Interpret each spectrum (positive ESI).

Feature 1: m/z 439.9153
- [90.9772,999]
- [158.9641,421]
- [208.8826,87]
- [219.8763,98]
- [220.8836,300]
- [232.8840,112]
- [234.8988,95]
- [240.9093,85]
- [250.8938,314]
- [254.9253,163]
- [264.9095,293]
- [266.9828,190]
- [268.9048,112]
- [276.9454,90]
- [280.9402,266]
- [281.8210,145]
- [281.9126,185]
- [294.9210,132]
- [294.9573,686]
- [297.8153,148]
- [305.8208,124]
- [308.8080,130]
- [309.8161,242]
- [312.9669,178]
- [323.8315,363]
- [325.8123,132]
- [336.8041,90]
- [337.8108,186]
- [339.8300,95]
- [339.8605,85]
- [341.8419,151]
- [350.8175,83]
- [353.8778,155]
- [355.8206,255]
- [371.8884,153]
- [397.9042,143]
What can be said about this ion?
Likely inorganic or metal-containing ion. (p = 0.80). tR 74.8 min.

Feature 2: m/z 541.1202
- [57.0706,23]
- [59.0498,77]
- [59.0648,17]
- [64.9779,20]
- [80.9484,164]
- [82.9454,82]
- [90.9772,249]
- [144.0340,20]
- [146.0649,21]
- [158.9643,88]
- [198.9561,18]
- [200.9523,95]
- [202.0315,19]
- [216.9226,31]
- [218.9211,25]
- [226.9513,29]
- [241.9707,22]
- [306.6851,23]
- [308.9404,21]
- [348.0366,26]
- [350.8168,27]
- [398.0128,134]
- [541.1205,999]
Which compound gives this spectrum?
By mass alone: 59.0498 C3H7O+, 57.0706 C4H9+. Formula: undetermined. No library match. tR 74.8 min.

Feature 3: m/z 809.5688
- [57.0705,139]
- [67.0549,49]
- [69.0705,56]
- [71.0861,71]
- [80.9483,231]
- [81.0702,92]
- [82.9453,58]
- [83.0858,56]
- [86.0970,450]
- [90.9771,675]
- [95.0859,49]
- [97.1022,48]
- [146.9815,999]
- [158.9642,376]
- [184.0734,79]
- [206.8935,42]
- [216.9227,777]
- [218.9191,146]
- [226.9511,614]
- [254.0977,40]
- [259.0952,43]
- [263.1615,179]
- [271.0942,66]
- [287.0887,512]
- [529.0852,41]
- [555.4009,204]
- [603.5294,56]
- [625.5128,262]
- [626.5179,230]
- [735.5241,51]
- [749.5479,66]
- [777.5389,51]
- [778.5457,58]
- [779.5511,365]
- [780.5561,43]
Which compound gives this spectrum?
By mass alone: 86.0970 C5H12N+, 83.0858 C6H11+, 81.0702 C6H9+, 71.0861 C5H11+, 69.0705 C5H9+, 57.0705 C4H9+. Formula: undetermined. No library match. tR 74.8 min.

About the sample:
Organism: Bathymodiolus azoricus
Instrument: Q Exactive
Preparation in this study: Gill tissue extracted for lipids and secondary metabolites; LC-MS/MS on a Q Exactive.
Material: gill tissue
Study: Bathymodiolus comp
